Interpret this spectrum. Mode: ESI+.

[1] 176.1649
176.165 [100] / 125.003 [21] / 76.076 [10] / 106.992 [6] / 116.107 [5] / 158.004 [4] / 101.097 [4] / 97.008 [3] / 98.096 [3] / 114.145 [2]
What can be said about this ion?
C9H22NO2+; most likely C9H21NO2 as [M+H]+. No structure assigned. Eluted at 110 s.

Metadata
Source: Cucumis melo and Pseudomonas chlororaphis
Instrument: Q Exactive
Preparation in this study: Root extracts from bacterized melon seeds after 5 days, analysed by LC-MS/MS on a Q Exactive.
Setting: root position: extremo
Treatment: Pseudomonas chlororaphis 1606
Time: 5 days
Material: seed root
Project: Bacterized roots 3
MassIVE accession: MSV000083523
